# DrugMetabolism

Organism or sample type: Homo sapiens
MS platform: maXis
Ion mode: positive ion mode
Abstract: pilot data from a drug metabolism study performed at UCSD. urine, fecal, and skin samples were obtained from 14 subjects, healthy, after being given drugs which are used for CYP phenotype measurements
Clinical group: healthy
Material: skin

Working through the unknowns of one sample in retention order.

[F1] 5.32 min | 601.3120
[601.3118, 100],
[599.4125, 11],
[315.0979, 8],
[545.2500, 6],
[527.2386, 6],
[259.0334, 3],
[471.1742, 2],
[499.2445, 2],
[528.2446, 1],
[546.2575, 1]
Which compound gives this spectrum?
C28H51NaO10P+; most likely C28H51O10P as [M+Na]+. No structure assigned. This scan alone may not settle the call.
Peak formulas, by exact mass: m/z 601.3118 C28H51NaO10P+ precursor; m/z 545.2500 C24H43NaO10P+; m/z 527.2386 C24H41NaO9P+; m/z 471.1742 C20H33NaO9P+

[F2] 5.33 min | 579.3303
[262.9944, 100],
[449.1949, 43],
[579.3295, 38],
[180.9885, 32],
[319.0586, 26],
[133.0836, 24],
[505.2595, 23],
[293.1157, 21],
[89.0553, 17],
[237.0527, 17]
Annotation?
Tentative composition C28H52O10P+.
Peak formulas, by exact mass: m/z 579.3295 C28H52O10P+ precursor; m/z 449.1949 C20H34O9P+; m/z 180.9885 C4H6O6P+

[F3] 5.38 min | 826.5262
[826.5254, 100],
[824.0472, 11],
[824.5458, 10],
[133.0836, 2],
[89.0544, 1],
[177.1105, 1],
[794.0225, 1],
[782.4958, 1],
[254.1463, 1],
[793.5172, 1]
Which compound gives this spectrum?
Tentative composition C46H78NNaO8P+. This ion alone may not settle the call.

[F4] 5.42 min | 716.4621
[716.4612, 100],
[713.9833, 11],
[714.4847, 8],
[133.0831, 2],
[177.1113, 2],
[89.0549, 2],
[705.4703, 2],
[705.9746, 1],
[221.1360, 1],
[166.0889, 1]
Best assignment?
Tentative composition C34H70NO12S+. This scan alone may not settle the call.

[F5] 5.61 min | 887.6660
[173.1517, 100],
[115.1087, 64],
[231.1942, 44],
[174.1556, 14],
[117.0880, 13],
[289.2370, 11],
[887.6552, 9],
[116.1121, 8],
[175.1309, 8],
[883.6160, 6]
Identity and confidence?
Tentative composition C46H95O15+. Class: Organooxygen compounds. This scan alone may not settle the call.
Peak formulas, by exact mass: m/z 887.6552 C46H95O15+ precursor; m/z 289.2370 C16H33O4+; m/z 231.1942 C13H27O3+; m/z 175.1309 C9H19O3+; m/z 173.1517 C10H21O2+
Candidates for C46H94O15 [M+H]+, with the chance of each: CCCCOCC(C)OCC(C)OCC(C)OCC(C)OCC(C)OCC(C)OCC(C)OCC(C)OCC(C)OCC(C)OCC(C)OCC(C)OCC(C)OCC(C)O (0.20); CCCCOC(C)COC(C)COC(C)COC(C)COC(C)COC(C)COC(C)COC(C)COC(C)COC(C)COC(C)COC(C)COC(C)COC(C)CO (0.17); other (0.63)

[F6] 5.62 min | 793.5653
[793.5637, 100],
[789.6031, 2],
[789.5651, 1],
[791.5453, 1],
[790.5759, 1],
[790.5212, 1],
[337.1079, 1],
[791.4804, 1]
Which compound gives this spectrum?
The ion is C40H82NaO13+. This ion alone may not settle the call.

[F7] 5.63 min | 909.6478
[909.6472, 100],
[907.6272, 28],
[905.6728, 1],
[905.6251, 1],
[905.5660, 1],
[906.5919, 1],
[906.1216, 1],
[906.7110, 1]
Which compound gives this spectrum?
Tentative composition C46H94NaO15+. This ion alone may not settle the call.

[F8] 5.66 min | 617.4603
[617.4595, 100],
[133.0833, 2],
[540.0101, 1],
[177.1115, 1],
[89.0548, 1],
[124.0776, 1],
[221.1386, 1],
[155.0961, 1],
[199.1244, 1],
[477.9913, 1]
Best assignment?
The ion is C32H66NaO9+. This ion alone may not settle the call.

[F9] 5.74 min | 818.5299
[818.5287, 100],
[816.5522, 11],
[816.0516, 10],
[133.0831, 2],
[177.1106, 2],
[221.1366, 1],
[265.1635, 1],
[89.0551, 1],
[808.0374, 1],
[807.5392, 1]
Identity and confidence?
Tentative composition C44H78NNaO9P+. This ion alone may not settle the call.

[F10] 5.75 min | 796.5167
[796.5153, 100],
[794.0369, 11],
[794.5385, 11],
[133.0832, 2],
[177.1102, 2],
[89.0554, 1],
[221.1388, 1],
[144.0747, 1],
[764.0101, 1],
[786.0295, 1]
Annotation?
Tentative composition C45H76NNaO7P+. This ion alone may not settle the call.

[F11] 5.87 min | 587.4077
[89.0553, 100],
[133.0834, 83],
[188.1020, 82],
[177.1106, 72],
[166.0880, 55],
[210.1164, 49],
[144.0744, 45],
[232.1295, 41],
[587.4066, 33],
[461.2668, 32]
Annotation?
Fragments with one fitting formula: 144.0744 C5H10N3O2+. Formula: undetermined. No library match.

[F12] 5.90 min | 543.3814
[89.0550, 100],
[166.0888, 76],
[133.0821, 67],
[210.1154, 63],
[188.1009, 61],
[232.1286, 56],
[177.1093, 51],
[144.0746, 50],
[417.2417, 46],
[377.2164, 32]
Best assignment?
Fragments with one fitting formula: 144.0746 C5H10N3O2+. Formula: undetermined. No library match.

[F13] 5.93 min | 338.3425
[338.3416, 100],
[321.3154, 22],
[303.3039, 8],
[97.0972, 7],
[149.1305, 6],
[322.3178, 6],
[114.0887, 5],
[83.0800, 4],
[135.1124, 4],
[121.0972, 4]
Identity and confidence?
C22H44NO+; most likely C22H43NO as [M+H]+. No structure assigned. This scan alone may not settle the call.
Peak formulas, by exact mass: m/z 338.3416 C22H44NO+ precursor; m/z 321.3154 C22H41O+; m/z 303.3039 C22H39+; m/z 149.1305 C11H17+

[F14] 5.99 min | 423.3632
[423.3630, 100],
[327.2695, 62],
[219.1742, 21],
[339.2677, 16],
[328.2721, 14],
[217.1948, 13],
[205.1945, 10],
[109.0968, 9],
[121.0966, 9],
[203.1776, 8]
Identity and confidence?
C30H47O+; most likely C30H46O as [M+H]+. No structure assigned.
Peak formulas, by exact mass: m/z 423.3630 C30H47O+ precursor; m/z 339.2677 C24H35O+; m/z 327.2695 C23H35O+; m/z 219.1742 C15H23O+; m/z 217.1948 C16H25+; m/z 205.1945 C15H25+; m/z 203.1776 C15H23+

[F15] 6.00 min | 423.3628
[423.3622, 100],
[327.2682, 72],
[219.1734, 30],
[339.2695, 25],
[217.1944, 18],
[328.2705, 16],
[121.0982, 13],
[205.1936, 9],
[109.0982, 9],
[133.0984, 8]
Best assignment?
C30H47O+; most likely C30H46O as [M+H]+. No structure assigned.
Peak formulas, by exact mass: m/z 423.3622 C30H47O+ precursor; m/z 339.2695 C24H35O+; m/z 327.2682 C23H35O+; m/z 219.1734 C15H23O+; m/z 217.1944 C16H25+; m/z 205.1936 C15H25+

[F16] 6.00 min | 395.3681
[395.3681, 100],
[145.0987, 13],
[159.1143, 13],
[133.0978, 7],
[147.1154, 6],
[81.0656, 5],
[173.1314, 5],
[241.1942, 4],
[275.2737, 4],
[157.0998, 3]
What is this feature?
Tentative composition C29H47+.
Peak formulas, by exact mass: m/z 395.3681 C29H47+ precursor; m/z 275.2737 C20H35+; m/z 241.1942 C18H25+; m/z 173.1314 C13H17+; m/z 157.0998 C12H13+; m/z 147.1154 C11H15+
Candidates, with the chance of each: Ikshusterol, CCC(CCC(C)C1CCC2C3C(O)C=C4CC(O)CCC4(C)C3CCC12C)C(C)C as [M+H-2H2O]+ (0.19); Stigmast-4-ene-3,6-diol, CCC(CCC(C)C1CCC2C3CC(O)C4=CC(O)CCC4(C)C3CCC12C)C(C)C as [M+H-2H2O]+ (0.04); CCC(CCC(C)C1CCC2C3C=CC4=CC=CCC4(C)C3CCC12C)C(C)C as [M+H]+ (0.04); other (0.73)

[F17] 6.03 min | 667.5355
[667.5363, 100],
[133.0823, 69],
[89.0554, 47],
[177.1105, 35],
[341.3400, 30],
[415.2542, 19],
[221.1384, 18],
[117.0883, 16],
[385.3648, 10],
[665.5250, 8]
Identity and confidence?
Tentative composition C36H75O10+.

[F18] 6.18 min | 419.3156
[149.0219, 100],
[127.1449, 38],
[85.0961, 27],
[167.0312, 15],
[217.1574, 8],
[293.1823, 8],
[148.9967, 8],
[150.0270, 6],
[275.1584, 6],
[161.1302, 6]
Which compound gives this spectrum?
C26H43O4+; most likely C26H42O4 as [M+H]+. No structure assigned. Class: Benzene and substituted derivatives.
Peak formulas, by exact mass: m/z 217.1574 C15H21O+; m/z 161.1302 C12H17+; m/z 149.0219 C8H5O3+
Candidates for C26H42O4 [M+H]+, with the chance of each: Diisononyl phthalate, CC(C)CCCCCCOC(=O)c1ccccc1C(=O)OCCCCCCC(C)C (0.26); Bis(3,5,5-trimethylhexyl) phthalate, CC(CCOC(=O)c1ccccc1C(=O)OCCC(C)CC(C)(C)C)CC(C)(C)C (0.06); Octyl decyl phthalate, CCCCCCCCCCOC(=O)c1ccccc1C(=O)OCCCCCCCC (0.06); bis(3,4,4-trimethylhexyl) benzene-1,2-dicarboxylate, CCC(C)(C)C(C)CCOC(=O)c1ccccc1C(=O)OCCC(C)C(C)(C)CC (0.04); bis(4,5-dimethylheptyl) benzene-1,2-dicarboxylate, CCC(C)C(C)CCCOC(=O)c1ccccc1C(=O)OCCCC(C)C(C)CC (0.03); other (0.55)

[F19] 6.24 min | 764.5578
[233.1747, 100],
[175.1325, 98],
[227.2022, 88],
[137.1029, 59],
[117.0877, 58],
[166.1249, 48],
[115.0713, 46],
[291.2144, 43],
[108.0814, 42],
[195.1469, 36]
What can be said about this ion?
The ion is C42H79NNaO9+. This ion alone may not settle the call.

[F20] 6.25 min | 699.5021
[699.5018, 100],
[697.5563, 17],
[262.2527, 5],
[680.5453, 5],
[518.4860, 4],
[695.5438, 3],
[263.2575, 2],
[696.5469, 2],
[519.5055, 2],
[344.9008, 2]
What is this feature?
Likely inorganic or metal-containing ion. This scan alone may not settle the call.

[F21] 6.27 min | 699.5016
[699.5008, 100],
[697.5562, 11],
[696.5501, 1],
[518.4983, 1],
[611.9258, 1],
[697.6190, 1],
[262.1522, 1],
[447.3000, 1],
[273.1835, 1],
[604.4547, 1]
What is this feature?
Likely inorganic or metal-containing ion. This scan alone may not settle the call.

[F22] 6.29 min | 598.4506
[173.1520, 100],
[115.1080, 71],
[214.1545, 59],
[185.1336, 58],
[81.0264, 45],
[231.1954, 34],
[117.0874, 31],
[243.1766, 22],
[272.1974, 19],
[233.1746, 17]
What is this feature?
C30H64NO10+; most likely C30H60O10 as [M+NH4]+. No structure assigned.
Peak formulas, by exact mass: m/z 233.1746 C12H25O4+; m/z 231.1954 C13H27O3+; m/z 185.1336 C14H17+; m/z 173.1520 C10H21O2+

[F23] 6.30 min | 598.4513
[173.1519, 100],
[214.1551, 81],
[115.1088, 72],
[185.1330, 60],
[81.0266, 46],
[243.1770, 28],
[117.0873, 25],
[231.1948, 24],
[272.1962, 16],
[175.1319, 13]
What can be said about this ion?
C30H64NO10+; most likely C30H60O10 as [M+NH4]+. No structure assigned.
Peak formulas, by exact mass: m/z 231.1948 C13H27O3+; m/z 185.1330 C14H17+; m/z 175.1319 C9H19O3+; m/z 173.1519 C10H21O2+

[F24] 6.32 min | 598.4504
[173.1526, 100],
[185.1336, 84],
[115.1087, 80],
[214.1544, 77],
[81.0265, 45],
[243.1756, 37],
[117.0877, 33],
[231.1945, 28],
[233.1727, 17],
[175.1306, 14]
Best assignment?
C30H64NO10+; most likely C30H60O10 as [M+NH4]+. No structure assigned.
Peak formulas, by exact mass: m/z 243.1756 C17H23O+; m/z 233.1727 C12H25O4+; m/z 231.1945 C13H27O3+; m/z 185.1336 C14H17+; m/z 175.1306 C9H19O3+; m/z 173.1526 C10H21O2+

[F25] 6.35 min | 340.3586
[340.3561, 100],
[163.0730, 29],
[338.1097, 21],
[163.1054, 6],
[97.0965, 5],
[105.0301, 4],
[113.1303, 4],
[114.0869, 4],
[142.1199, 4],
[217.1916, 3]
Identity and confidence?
Tentative composition C22H46NO+. This scan alone may not settle the call.

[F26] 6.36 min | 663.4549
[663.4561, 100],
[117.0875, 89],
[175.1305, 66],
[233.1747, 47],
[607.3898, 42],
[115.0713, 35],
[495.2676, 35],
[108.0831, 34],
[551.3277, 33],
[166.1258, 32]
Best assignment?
The ion is C42H64O4P+. This scan alone may not settle the call. Much of the strong signal is not assigned to this ion.

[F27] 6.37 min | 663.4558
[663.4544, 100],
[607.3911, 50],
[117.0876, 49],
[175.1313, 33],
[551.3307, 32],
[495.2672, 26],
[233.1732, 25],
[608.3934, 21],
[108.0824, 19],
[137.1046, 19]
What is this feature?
The ion is C42H64O4P+. This scan alone may not settle the call.

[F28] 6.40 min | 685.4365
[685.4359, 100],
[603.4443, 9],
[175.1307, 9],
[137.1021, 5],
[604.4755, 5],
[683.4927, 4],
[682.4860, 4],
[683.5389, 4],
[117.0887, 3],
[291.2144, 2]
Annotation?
The ion is C42H63NaO4P+. This ion alone may not settle the call.

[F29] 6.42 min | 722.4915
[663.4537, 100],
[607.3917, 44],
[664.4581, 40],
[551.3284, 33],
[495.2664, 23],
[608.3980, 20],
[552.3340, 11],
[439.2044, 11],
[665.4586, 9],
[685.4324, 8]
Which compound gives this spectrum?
Tentative formulas, best first: C37H73NO10P+ (92% of fragment height). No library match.

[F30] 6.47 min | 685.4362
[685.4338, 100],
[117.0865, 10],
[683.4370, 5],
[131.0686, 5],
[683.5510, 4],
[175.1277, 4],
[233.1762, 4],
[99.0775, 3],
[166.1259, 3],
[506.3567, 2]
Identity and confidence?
The ion is C42H63NaO4P+. This ion alone may not settle the call.

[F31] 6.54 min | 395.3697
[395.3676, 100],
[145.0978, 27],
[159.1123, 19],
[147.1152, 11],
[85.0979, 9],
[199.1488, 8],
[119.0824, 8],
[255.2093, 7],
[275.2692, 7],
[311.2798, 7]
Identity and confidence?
Tentative composition C29H47+. This scan alone may not settle the call.

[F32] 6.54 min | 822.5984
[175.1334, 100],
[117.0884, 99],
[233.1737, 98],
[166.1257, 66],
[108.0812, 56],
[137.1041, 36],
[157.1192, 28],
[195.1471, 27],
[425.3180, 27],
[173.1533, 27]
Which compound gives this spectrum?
Tentative composition C47H85NO8P+.
Peak formulas, by exact mass: m/z 233.1737 C12H25O4+; m/z 175.1334 C9H19O3+; m/z 173.1533 C10H21O2+; m/z 108.0812 C7H10N+

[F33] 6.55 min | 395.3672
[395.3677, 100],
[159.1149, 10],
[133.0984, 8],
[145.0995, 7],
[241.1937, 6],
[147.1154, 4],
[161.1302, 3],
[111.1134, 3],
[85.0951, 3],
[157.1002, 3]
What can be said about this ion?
Tentative composition C29H47+.

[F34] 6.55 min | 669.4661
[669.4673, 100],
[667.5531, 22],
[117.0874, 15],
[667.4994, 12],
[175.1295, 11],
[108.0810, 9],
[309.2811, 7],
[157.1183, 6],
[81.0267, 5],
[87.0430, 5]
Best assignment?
Fragments with one fitting formula: 108.0810 C7H10N+, 87.0430 C4H7O2+. Formula: undetermined. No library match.
